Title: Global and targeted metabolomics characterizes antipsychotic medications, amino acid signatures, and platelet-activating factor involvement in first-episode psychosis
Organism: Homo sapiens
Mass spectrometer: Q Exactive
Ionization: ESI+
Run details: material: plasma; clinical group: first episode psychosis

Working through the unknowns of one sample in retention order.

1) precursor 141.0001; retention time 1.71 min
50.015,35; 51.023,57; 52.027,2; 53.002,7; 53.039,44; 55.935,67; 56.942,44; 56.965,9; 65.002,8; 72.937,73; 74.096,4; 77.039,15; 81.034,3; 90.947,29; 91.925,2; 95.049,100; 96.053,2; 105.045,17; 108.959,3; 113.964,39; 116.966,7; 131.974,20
Peaks explained: 77.039 C6H5+, 65.002 C4HO+, 53.039 C4H5+, 51.023 C4H3+. The ion is C6H5O2S+. Some main peaks are unassigned, so the spectrum may be mixed.

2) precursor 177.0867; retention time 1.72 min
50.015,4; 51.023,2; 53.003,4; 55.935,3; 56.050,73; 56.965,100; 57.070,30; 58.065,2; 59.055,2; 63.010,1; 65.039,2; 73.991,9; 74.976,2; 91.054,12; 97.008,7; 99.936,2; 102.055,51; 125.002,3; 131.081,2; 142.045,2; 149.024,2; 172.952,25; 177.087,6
Main product ions: 102.055 C4H8NO2+, 56.050 C3H6N+. Best ion formula, uncertain: C6H13N2O4+. (p = 0.72)

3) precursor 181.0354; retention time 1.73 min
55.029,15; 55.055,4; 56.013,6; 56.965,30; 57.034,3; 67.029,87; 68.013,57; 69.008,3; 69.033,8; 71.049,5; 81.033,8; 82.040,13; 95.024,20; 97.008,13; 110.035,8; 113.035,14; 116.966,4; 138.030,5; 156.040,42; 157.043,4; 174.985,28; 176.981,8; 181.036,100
Fragments: 113.035 C4H5N2O2+, 95.024 C4H3N2O+, 82.040 C3H4N3+, 68.013 C3H2NO+, 67.029 C3H3N2+, 55.029 C2H3N2+. C6H5N4O3+; most likely C6H4N4O3 as [M+H]+. No structure assigned. (p = 0.85).
Candidates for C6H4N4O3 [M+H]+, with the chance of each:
  0.24 Violapterin, Oc1cnc2c(O)nc(O)nc2n1
  0.06 O=c1cnc2[nH]c(=O)[nH]c(=O)c2[nH]1
  0.03 3-methylpurine-2,6,8-trione, Cn1c(=O)[nH]c(=O)c2c1=NC(=O)N=2
  0.67 none of these

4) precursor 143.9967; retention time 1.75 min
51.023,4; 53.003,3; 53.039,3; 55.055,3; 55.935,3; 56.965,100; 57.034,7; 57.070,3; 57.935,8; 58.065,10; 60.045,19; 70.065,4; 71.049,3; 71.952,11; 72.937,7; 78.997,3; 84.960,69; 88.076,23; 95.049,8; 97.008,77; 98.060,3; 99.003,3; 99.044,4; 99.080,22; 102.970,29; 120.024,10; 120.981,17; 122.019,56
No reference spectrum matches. No confident formula.

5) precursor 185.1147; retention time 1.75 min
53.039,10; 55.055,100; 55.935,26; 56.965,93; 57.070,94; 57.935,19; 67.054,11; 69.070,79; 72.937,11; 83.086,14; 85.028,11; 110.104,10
Best ion formula, uncertain: C8H18NaO3+. A better scan would help confirm this. (p = 0.70)

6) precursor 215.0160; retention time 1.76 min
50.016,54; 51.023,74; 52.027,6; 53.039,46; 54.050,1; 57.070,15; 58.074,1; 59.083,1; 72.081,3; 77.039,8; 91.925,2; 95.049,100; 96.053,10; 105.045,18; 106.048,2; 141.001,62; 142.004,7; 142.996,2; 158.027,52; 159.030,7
Best ion formula, uncertain: C6H8NaO7+. Another ion of the same compound would help confirm this. (p = 0.71)

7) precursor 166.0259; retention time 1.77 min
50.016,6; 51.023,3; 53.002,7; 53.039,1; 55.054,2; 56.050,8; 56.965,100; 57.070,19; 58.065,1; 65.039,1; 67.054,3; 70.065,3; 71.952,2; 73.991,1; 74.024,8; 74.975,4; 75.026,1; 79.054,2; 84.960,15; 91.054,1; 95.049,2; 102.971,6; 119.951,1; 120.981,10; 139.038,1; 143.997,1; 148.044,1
Best ion formula, uncertain: C6H9KNO2+. Another ion of the same compound would help confirm this. Some main peaks are unassigned, so the spectrum may be mixed.

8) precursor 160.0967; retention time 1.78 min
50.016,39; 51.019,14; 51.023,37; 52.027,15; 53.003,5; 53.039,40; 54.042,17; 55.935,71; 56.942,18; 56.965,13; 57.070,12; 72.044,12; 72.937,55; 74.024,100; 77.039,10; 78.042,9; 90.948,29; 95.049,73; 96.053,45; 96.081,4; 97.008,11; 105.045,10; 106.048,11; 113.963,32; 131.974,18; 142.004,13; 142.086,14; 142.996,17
Main product ions: 95.049 C6H7O+, 74.024 C2H4NO2+, 53.039 C4H5+. C7H14NO3+; most likely C7H13NO3 as [M+H]+. No structure assigned. Some main peaks are unassigned, so the spectrum may be mixed.

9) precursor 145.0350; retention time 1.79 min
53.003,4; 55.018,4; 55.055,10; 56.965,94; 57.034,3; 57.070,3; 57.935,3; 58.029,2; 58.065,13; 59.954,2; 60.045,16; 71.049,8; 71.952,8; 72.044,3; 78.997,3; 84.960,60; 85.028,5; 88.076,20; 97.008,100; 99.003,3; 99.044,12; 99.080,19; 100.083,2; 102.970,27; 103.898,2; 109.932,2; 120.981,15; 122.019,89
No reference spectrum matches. No confident formula. Low-mass fragments fit 99.044 C5H7O2+, 71.049 C4H7O+.

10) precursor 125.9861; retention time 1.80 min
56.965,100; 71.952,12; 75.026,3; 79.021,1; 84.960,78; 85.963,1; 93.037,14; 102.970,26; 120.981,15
Reads as inorganic or metal-containing ion. (p = 0.80)

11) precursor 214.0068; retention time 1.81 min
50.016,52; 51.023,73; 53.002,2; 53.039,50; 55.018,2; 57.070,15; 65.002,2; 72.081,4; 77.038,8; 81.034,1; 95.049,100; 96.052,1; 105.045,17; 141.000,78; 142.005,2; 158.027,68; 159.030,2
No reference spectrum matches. No confident formula.

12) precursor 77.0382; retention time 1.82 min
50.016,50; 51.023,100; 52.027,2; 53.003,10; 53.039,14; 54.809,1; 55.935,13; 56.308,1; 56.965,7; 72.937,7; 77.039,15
[M+H-H2O]+ of C6H6O; best candidate, uncertain: Phenol, Oc1ccccc1. (p = 0.68).
Candidates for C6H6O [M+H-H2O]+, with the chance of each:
  0.68 Phenol, Oc1ccccc1
  0.32 none of these

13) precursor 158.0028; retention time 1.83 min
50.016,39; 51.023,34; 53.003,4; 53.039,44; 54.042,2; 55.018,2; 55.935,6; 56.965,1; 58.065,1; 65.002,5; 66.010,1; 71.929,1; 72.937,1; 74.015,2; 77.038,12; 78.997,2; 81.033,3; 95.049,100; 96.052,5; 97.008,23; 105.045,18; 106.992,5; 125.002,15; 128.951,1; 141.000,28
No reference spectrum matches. No confident formula.

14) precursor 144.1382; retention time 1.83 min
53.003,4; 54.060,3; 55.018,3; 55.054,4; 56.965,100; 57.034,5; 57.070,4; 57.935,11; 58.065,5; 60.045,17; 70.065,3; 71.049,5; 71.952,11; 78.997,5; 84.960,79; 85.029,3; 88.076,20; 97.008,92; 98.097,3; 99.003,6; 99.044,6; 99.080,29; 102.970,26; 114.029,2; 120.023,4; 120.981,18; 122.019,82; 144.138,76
Best ion formula, uncertain: C8H18NO+. The call may need more than this one scan. Some main peaks are unassigned, so the spectrum may be mixed.

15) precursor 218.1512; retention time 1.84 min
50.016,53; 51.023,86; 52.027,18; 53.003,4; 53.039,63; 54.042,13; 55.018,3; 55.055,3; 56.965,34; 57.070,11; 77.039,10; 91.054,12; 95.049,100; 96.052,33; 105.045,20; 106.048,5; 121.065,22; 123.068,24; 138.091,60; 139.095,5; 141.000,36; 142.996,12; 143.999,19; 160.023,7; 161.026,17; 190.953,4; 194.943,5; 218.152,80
Best ion formula, uncertain: C12H21NNaO+. Another ion of the same compound would help confirm this. (p = 0.82)

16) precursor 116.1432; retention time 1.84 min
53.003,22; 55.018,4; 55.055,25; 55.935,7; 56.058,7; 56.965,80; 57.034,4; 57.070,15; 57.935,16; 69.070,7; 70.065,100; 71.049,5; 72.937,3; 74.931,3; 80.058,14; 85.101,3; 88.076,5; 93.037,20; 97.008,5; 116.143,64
Best ion formula, uncertain: C7H18N+. A better scan would help confirm this.

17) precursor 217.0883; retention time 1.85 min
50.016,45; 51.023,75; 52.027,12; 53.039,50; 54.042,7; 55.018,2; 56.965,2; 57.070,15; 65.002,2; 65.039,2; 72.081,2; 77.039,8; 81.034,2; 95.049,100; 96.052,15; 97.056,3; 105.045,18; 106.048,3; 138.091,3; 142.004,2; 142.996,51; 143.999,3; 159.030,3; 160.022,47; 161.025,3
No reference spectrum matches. No confident formula. Low-mass fragments fit 95.049 C6H7O+, 57.070 C4H9+, 53.039 C4H5+, 51.023 C4H3+.

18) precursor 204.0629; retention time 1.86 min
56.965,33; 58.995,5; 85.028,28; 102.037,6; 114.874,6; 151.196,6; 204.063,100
The ion is C9H11NNaO3+. Another ion of the same compound would help confirm this.

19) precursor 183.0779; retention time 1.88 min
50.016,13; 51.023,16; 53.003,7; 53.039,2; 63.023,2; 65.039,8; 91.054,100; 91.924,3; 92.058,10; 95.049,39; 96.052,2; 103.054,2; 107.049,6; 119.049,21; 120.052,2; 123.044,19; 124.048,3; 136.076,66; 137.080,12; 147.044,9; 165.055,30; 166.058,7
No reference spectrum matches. No confident formula. Low-mass fragments fit 136.076 C8H10NO+, 123.044 C7H7O2+, 95.049 C6H7O+, 91.054 C7H7+, 51.023 C4H3+. Commonly read as 136.076 (tyrosine immonium), 91.054 (benzyl or tropylium), though other structures fit.
